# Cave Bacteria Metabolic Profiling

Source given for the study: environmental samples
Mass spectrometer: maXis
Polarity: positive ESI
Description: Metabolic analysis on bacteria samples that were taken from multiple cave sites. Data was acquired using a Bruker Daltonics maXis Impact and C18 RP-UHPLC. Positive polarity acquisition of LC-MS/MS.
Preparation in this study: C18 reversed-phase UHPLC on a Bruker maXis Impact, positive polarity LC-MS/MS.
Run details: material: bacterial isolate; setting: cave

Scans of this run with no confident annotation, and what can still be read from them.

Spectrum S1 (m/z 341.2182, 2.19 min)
84.0434 <395> [C4H6NO+] 84.0799 <425> [C5H10N+] 110.0716 <999> [C5H8N3+] 116.0705 <317> [C5H10NO2+] 155.0930 <540> [C6H11N4O+ (loss of C10H18O3)]
227.0644 <372> 245.0789 <382> 249.0983 <410> 266.1282 <382> 288.1127 <480>
Call: C16H29N4O4+; most likely C16H28N4O4 as [M+H]+. No structure assigned. This scan alone may not settle the call.

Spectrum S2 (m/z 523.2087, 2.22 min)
136.0759 <162> [C8H10NO+] 185.0565 <224> 185.0914 <251> [C8H13N2O3+] 230.0765 <179> [C8H12N3O5+] 244.1648 <242> [C11H22N3O3+]
249.0899 <198> 261.1226 <999> 277.0832 <220> 277.1146 <166> [C9H17N4O6+] 341.2161 <323>
Call: Ion formula probably C22H31N6O9+. This scan alone may not settle the call.
Candidates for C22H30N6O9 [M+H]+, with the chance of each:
NC(=O)CCC(NC(=O)C(CC(=O)O)NC(=O)C(N)CC(N)=O)C(=O)NC(Cc1ccccc1)C(=O)O (in silico) (10%)
not listed (90%)

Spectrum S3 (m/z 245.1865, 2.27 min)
84.0821 <407> [C5H10N+ (loss of C7H15NO3)] 86.0970 <999> [C5H12N+ (loss of C7H13NO3)] 101.0239 <333> [C4H5O3+ (loss of C8H20N2)] 110.0708 <438> 115.0863 <290> [C5H11N2O+ (loss of C7H14O2)]
118.0621 <275> 120.0794 <597> [C8H10N+ (loss of C4H15NO3)] 129.1032 <433> [C6H13N2O+ (loss of C6H12O2)] 147.1122 <233> [C6H15N2O2+ (loss of C6H10O)] 156.0810 <351>
Call: C12H25N2O3+; most likely C12H24N2O3 as [M+H]+. No structure assigned. This scan alone may not settle the call.

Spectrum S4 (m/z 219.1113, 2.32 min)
115.0542 <87> [C9H7+ (loss of C3H8N2O2)] 117.0590 <51> 127.0517 <43> [C5H7N2O2+ (loss of C7H8)] 128.0520 <64> 130.0681 <43>
143.0739 <312> 144.0812 <999> [C10H10N+ (loss of C2H5NO2)] 145.0848 <243> 146.0874 <42> 154.0645 <39>
Call: C12H15N2O2+; most likely C12H14N2O2 as [M+H]+. No structure assigned. This scan alone may not settle the call.
Candidates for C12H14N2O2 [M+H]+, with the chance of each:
COC(=O)NCCc1c[nH]c2ccccc12 (10%)
not listed (90%)

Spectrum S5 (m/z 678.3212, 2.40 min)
147.0765 <187> [C5H11N2O3+] 235.0835 <464> 244.1299 <999> 304.1046 <662> 322.1147 <873>
389.1937 <229> 407.2042 <413> 417.1881 <610> 435.1988 <679> 678.3204 <677> [C29H44N9O10+ (precursor)]
Call: Ion formula probably C29H44N9O10+.

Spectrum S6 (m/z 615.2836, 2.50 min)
129.1030 <173> [C6H13N2O+] 229.1550 <267> [C11H21N2O3+] 240.0988 <168> 240.1353 <149> 247.1118 <999>
248.1138 <167> 258.1088 <193> 369.1761 <173> 386.1674 <152> 615.2816 <253> [C26H43N6O9S+ (precursor)]
Call: C26H43N6O9S+; most likely C26H42N6O9S as [M+H]+. No structure assigned.
Candidates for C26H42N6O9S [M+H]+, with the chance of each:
CSCCC(NC(=O)C1CCCN1C(=O)C(CCC(=O)O)NC(=O)C(CCCCN)NC(=O)C1CCC(=O)N1)C(=O)O (in silico) (17%)
not listed (83%)

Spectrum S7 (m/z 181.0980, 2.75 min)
97.9682 <322> 114.0579 <139> 115.0514 <201> [C4H7N2O2+ (loss of C5H6)] 121.0785 <163> 122.0845 <637>
125.0718 <815> [C6H9N2O+ (loss of C3H4O)] 135.0920 <999> [C8H11N2+ (loss of CH2O2)] 136.0978 <364> 143.0660 <139> 181.0969 <833> [C9H13N2O2+ (precursor)]
Call: Ion formula probably C9H13N2O2+.

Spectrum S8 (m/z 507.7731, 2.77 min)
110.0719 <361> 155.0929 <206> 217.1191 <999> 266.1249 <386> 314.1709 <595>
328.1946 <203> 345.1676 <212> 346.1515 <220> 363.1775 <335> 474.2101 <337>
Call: No confident formula. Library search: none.

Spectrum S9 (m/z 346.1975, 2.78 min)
86.0976 <230> [C5H12N+] 132.1023 <222> [C6H14NO2+] 141.1028 <234> [C7H13N2O+] 166.0869 <152> [C9H12NO2+ (loss of C6H16N2O4)] 169.0979 <214> [C8H13N2O2+ (loss of C7H15NO4)]
187.1081 <545> [C8H15N2O3+ (loss of C7H13NO3)] 201.1243 <999> [C9H17N2O3+ (loss of C6H11NO3)] 212.0928 <280> [C10H14NO4+ (loss of C5H14N2O2)] 229.1182 <143> [C10H17N2O4+ (loss of C5H11NO2)] 247.1294 <275> [C10H19N2O5+ (loss of C5H9NO)]
Call: C15H28N3O6+; most likely C15H27N3O6 as [M+H]+. No structure assigned.
Candidates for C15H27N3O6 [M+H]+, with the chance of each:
Val-Asp-Leu, CC(C)CC(NC(=O)C(CC(=O)O)NC(=O)C(N)C(C)C)C(=O)O (11%)
not listed (89%)

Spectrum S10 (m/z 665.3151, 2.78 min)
136.0764 <314> [C8H10NO+] 203.1033 <999> 215.1393 <150> [C10H19N2O3+] 229.1184 <335> 300.1560 <201> [C13H22N3O5+]
350.1357 <229> 366.1661 <163> 435.2256 <355> 463.2186 <161> 665.3175 <158> [C30H45N6O11+ (precursor)]
Call: C30H45N6O11+; most likely C30H44N6O11 as [M+H]+. No structure assigned.

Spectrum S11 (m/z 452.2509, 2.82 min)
99.0556 <198> [C4H7N2O+] 168.1140 <849> [C8H14N3O+] 179.0822 <463> [C9H11N2O2+] 196.1094 <517> [C9H14N3O2+] 224.1031 <627> [C10H14N3O3+]
229.1553 <384> [C11H21N2O3+] 241.1551 <178> [C12H21N2O3+] 309.1454 <999> 310.1469 <188> 338.1713 <174> [C16H24N3O5+ (loss of C5H10N2O)]
Call: C21H34N5O6+; most likely C21H33N5O6 as [M+H]+. No structure assigned.

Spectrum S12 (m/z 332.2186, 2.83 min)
86.0979 <994> [C5H12N+] 142.1225 <669> [C8H16NO+ (loss of C7H14N2O4)] 146.0612 <968> [C9H8NO+ (loss of C6H22N2O4)] 173.1278 <792> [C8H17N2O2+ (loss of C7H13NO3)] 175.0880 <617> [C10H11N2O+ (loss of C5H19NO4)]
187.1450 <765> [C9H19N2O2+ (loss of C6H11NO3)] 188.0719 <724> 201.1244 <875> [C9H17N2O3+ (loss of C6H13NO2)] 219.1344 <999> [C9H19N2O4+ (loss of C6H11NO)] 263.1385 <920>
Call: C15H30N3O5+; most likely C15H29N3O5 as [M+H]+. No structure assigned. This scan alone may not settle the call.
Candidates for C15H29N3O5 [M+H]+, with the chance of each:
Ile-Thr-Val, CCC(C)C(N)C(=O)NC(C(=O)NC(C(=O)O)C(C)C)C(C)O (25%)
Leu-Thr-Val, CC(C)CC(N)C(=O)NC(C(=O)NC(C(=O)O)C(C)C)C(C)O (16%)
not listed (59%)

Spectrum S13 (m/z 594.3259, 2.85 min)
155.0826 <931> [C7H11N2O2+] 183.1501 <705> [C10H19N2O+] 230.1144 <854> 240.1714 <205> [C12H22N3O2+] 252.1354 <438> [C12H18N3O3+]
337.2244 <999> 338.2268 <215> 365.2188 <557> 366.2217 <126> 594.3261 <487> [C27H44N7O8+ (precursor)]
Call: [M+H]+ of C27H43N7O8; a weak lead is CCC(C)C(NC(=O)C1CCCN1C(=O)CNC(=O)C1CCCN1)C(=O)N1CCCC1C(=O)NC(CC(N)=O)C(=O)O or something close to it.
Candidates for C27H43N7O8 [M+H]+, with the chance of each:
CCC(C)C(NC(=O)C1CCCN1C(=O)CNC(=O)C1CCCN1)C(=O)N1CCCC1C(=O)NC(CC(N)=O)C(=O)O (69%)
CC(C)CC(NC(=O)C1CCCN1C(=O)CNC(=O)C1CCCN1)C(=O)N1CCCC1C(=O)NC(CC(N)=O)C(=O)O (in silico) (4%)
not listed (27%)

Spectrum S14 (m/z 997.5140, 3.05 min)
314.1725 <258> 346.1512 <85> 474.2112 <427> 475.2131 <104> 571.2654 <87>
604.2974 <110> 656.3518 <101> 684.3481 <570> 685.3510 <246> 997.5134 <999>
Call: C46H69N12O13+; most likely C46H68N12O13 as [M+H]+. No structure assigned.
Candidates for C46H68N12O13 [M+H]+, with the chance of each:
CC(C)CC(NC(=O)C1CCCN1C(=O)C(CCC(N)=O)NC(=O)C(Cc1cnc[nH]1)NC(=O)C1CCCN1C(=O)C1CCC(=O)N1)C(=O)N1CCCC1C(=O)N1CCCC1C(=O)NC(C(=O)O)C(C)O (in silico) (8%)
CCC(C)C(NC(=O)C1CCCN1C(=O)C(CCC(N)=O)NC(=O)C(Cc1cnc[nH]1)NC(=O)C1CCCN1C(=O)C1CCC(=O)N1)C(=O)N1CCCC1C(=O)N1CCCC1C(=O)NC(C(=O)O)C(C)O (in silico) (3%)
not listed (89%)

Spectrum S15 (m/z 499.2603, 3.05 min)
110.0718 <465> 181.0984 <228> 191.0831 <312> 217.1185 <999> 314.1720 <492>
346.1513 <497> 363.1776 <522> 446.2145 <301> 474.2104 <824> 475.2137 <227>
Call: No confident formula. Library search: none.

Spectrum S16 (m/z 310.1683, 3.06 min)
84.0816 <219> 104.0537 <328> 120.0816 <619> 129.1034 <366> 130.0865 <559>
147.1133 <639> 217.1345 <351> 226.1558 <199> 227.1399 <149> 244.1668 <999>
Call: Fragments with one fitting formula: 84.0816 C5H10N+. Possible markers: 84.0816 (lysine or pipecolate immonium). No confident formula. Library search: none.

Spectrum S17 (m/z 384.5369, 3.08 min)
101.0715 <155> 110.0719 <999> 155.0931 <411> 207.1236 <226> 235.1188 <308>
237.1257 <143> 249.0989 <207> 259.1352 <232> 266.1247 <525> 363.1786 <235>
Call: Fragments with one fitting formula: 101.0715 C4H9N2O+. No confident formula. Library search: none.

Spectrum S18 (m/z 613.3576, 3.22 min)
155.0823 <297> [C7H11N2O2+] 169.1345 <153> [C9H17N2O+] 197.1302 <165> [C10H17N2O2+] 256.1303 <160> 284.1252 <999>
369.2150 <196> 383.1951 <361> [C17H27N4O6+] 397.2094 <270> [C18H29N4O6+] 514.2885 <300> [C23H40N5O8+ (loss of C5H9NO)] 613.3571 <406> [C28H49N6O9+ (precursor)]
Call: C28H49N6O9+; most likely C28H48N6O9 as [M+H]+. No structure assigned. This scan alone may not settle the call.

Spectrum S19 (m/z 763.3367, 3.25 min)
226.1555 <151> [C11H20N3O2+] 244.1670 <938> 276.0549 <235> 309.1100 <123> 345.1120 <297>
373.1078 <203> 492.1812 <125> 699.3357 <505> 700.3412 <219> 763.3360 <999> [C35H51N6O11S+ (precursor)]
Call: Ion formula probably C35H51N6O11S+.

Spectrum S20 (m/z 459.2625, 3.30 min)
98.0612 <75> [C5H8NO+] 126.0561 <66> [C6H8NO2+] 167.1197 <30> 169.1352 <231> [C9H17N2O+] 195.1150 <48>
197.1296 <150> [C10H17N2O2+] 263.1408 <999> 264.1433 <145> 360.1939 <769> [C19H26N3O4+ (loss of C5H9NO)] 361.1965 <142>
Call: C24H35N4O5+; most likely C24H34N4O5 as [M+H]+. No structure assigned. Class: Polypeptides. This scan alone may not settle the call.
Candidates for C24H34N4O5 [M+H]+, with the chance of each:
CC(C)C(N)C(=O)N1CCCC1C(=O)N1CCCC1C(=O)NC(Cc1ccccc1)C(=O)O (in silico) (19%)
not listed (81%)

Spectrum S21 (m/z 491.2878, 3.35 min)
120.0816 <64> [C8H10N+] 136.0768 <431> [C8H10NO+] 183.1498 <66> [C10H19N2O+] 199.1083 <80> [C9H15N2O3+] 217.1344 <66> [C13H17N2O+]
227.1041 <98> 229.1557 <999> [C11H21N2O3+] 230.1588 <120> 235.1448 <167> [C13H19N2O2+] 344.1820 <121>
Call: C25H39N4O6+; most likely C25H38N4O6 as [M+H]+. No structure assigned. This scan alone may not settle the call.

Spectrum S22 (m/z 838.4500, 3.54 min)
183.1503 <169> [C10H19N2O+] 230.1153 <382> 245.1296 <144> 252.1362 <137> 337.2255 <568>
365.2201 <644> 594.3279 <999> 595.3296 <289> 609.3415 <243> 838.4499 <954> [C41H60N9O10+ (precursor)]
Call: [M+H]+ of C41H59N9O10; a weak lead is CCC(C)C(NC(=O)C1CCCN1C(=O)CNC(=O)C1CCCN1C(=O)C(Cc1ccccc1)NC(=O)C1CCCN1)C(=O)N1CCCC1C(=O)NC(CC(N)=O)C(=O)O or something close to it.
Candidates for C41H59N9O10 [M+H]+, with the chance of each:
CCC(C)C(NC(=O)C1CCCN1C(=O)CNC(=O)C1CCCN1C(=O)C(Cc1ccccc1)NC(=O)C1CCCN1)C(=O)N1CCCC1C(=O)NC(CC(N)=O)C(=O)O (52%)
CC(C)CC(NC(=O)C1CCCN1C(=O)CNC(=O)C1CCCN1C(=O)C(Cc1ccccc1)NC(=O)C1CCCN1)C(=O)N1CCCC1C(=O)NC(CC(N)=O)C(=O)O (in silico) (5%)
not listed (43%)

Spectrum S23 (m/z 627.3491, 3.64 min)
155.0818 <308> [C7H11N2O2+] 217.1337 <224> [C13H17N2O+] 229.1552 <907> [C11H21N2O3+] 230.1571 <104> 245.1281 <175> [C14H17N2O2+]
286.1759 <346> [C13H24N3O4+] 337.2227 <101> 383.2285 <999> 384.2306 <199> 627.3484 <219> [C32H47N6O7+ (precursor)]
Call: Likely Isoleucine, L-prolyl-phenylalanyl-prolylglycyl-prolyl-, CCC(C)C(NC(=O)C1CCCN1C(=O)CNC(=O)C1CCCN1C(=O)C(Cc1ccccc1)NC(=O)C1CCCN1)C(=O)O or a close isomer (C32H46N6O7, [M+H]+). Class: Polypeptides.
Candidates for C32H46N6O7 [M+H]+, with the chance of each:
Isoleucine, L-prolyl-phenylalanyl-prolylglycyl-prolyl-, CCC(C)C(NC(=O)C1CCCN1C(=O)CNC(=O)C1CCCN1C(=O)C(Cc1ccccc1)NC(=O)C1CCCN1)C(=O)O (71%)
CC(C)CC(NC(=O)C1CCCN1C(=O)CNC(=O)C1CCCN1C(=O)C(Cc1ccccc1)NC(=O)C1CCCN1)C(=O)O (in silico) (3%)
not listed (26%)

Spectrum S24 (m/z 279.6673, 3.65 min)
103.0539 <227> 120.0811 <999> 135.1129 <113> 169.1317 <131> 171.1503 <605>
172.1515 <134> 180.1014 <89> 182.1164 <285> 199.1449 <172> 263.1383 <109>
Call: No confident formula. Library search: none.

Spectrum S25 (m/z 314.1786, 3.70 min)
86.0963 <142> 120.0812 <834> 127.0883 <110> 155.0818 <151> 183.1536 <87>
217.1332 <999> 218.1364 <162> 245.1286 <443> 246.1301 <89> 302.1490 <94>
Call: Fragments with one fitting formula: 127.0883 C6H11N2O+, 86.0963 C5H12N+. No confident formula. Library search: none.

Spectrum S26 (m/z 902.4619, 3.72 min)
212.1032 <441> [C9H14N3O3+] 229.1550 <784> [C11H21N2O3+] 230.1577 <91> 350.1340 <257> 435.2227 <124>
440.2501 <999> 441.2520 <214> 463.2178 <108> 674.3132 <109> 902.4614 <263> [C42H64N9O13+ (precursor)]
Call: [M+H]+ of C42H63N9O13; a weak lead is CCC(C)C(NC(=O)C1CCCN1C(=O)C(CC(N)=O)NC(=O)C1CCCN1C(=O)C(NC(=O)C(CC(=O)O)NC(=O)C(CO)NC(=O)C(N)Cc1ccccc1)C(C)CC)C(=O)O or something close to it.
Candidates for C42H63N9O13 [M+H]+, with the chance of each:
CCC(C)C(NC(=O)C1CCCN1C(=O)C(CC(N)=O)NC(=O)C1CCCN1C(=O)C(NC(=O)C(CC(=O)O)NC(=O)C(CO)NC(=O)C(N)Cc1ccccc1)C(C)CC)C(=O)O (28%)
not listed (72%)

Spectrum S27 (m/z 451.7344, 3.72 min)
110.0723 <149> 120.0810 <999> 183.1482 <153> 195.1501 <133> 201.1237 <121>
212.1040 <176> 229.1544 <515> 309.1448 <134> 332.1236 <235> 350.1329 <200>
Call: No confident formula. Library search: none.

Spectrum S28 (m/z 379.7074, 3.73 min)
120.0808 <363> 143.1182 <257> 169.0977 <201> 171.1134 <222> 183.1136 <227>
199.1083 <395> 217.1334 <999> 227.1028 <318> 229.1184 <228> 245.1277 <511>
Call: No confident formula. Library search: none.

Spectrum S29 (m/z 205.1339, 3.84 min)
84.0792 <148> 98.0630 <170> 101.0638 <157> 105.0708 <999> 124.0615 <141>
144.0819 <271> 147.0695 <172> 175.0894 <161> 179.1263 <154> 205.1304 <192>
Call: Ion formula probably C12H17N2O+. This scan alone may not settle the call. Some main peaks are unassigned, so the spectrum may be mixed.

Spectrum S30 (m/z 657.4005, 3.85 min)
169.1348 <31> 171.1511 <78> [C9H19N2O+] 195.1138 <37> 197.1300 <47> [C10H17N2O2+] 199.1455 <147> [C10H19N2O2+]
263.1409 <480> 264.1439 <66> 360.1943 <999> 361.1969 <203> 459.2628 <47> [C24H35N4O5+ (loss of C10H18N2O2)]
Call: Likely CC(C)C(N)C(=O)NC(C(=O)NC(C(=O)N1CCCC1C(=O)N1CCCC1C(=O)NC(Cc1ccccc1)C(=O)O)C(C)C)C(C)C or a close isomer (C34H52N6O7, [M+H]+). Class: Polypeptides.
Candidates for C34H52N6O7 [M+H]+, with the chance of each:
CC(C)C(N)C(=O)NC(C(=O)NC(C(=O)N1CCCC1C(=O)N1CCCC1C(=O)NC(Cc1ccccc1)C(=O)O)C(C)C)C(C)C (72%)
not listed (28%)

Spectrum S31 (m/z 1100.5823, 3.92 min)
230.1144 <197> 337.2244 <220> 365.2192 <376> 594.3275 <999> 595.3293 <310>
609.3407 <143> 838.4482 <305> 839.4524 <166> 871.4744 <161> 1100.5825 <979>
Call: Ion formula C55H78N11O13+; adduct and structure open.

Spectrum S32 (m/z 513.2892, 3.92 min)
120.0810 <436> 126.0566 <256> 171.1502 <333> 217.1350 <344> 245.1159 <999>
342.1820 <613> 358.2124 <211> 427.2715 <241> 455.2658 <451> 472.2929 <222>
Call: Fragments with one fitting formula: 126.0566 C6H8NO2+. No confident formula. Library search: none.

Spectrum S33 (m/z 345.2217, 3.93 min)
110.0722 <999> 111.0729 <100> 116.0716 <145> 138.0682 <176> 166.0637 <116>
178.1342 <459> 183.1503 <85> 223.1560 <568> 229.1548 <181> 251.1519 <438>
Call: Likely magnesium adduct ion: MgC13H34N2O5Na+.

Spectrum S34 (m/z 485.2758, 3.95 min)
84.0822 <60> [C5H10N+] 132.0810 <999> [C9H10N+] 133.0844 <105> 201.1395 <889> [C13H17N2+] 202.1420 <161>
229.1344 <372> [C14H17N2O+] 230.1370 <58> 241.1547 <314> [C12H21N2O3+] 257.1284 <323> [C15H17N2O2+] 258.1322 <70>
Call: C26H37N4O5+; most likely C26H36N4O5 as [M+H]+. No structure assigned. Class: Carboxylic acids and derivatives.
